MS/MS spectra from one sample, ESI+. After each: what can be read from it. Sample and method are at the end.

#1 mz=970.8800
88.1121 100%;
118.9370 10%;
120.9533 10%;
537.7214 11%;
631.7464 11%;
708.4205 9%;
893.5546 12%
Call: Best ion formula, uncertain: C62H116NO6+.

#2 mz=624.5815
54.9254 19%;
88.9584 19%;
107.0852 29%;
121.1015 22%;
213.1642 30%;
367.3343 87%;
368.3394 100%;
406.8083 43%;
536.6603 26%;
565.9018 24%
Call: By mass alone: 121.1015 C9H13+, 107.0852 C8H11+.

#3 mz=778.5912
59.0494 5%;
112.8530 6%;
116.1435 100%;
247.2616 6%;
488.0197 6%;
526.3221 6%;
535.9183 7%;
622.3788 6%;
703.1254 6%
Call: By mass alone: 116.1435 C7H18N+, 59.0494 C3H7O+.

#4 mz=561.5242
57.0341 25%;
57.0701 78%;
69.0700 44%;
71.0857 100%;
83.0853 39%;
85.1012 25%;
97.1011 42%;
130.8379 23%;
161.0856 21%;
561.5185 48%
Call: Best ion formula, uncertain: C37H69O3+.
Candidates for C37H68O3 [M+H]+, with the chance of each: CC(C)CCCCCCCCCCCOCC(CO)OCCCCCCCCC1CCC2C(C1)C1C3CCC3C21 0.06; CCCCCCCCCCCCCCOCC(CO)OCCCCCCCCC1CCC2C3C=CCCC3C2C1 0.06; CCCCCCCCCCCCCCOCC(CO)OCCCCCCCCC1CCC2C(C1)C1C3CCC3C21 0.05; CC(C)CCCCCCCCCCCOCC(CO)OCCCCCCCCC1CCC2C3C=CCCC3C2C1 0.04; something else 0.79
Annotated peaks: 561.5185: C37H69O3+ precursor; 97.1011: C7H13+; 85.1012: C6H13+; 83.0853: C6H11+; 71.0857: C5H11+; 69.0700: C5H9+; 57.0701: C4H9+; 57.0341: C3H5O+

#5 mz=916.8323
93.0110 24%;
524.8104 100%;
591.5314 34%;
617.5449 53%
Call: Best ion formula, uncertain: C58H110NO6+.

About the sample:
Species: Homo sapiens
MS platform: Thermo Q Exactive Orbitrap
Study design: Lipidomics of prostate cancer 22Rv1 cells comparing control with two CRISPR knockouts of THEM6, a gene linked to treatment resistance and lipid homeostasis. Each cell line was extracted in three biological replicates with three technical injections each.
Sample metadata: extract: butanol-methanol 1:1; genotype: wild type control; material: prostate cancer cells; strain: 22Rv1; chromatography: Reversed phase; Acquity CSH C18 (100 x 2.1mm, 1.7um)
Dataset: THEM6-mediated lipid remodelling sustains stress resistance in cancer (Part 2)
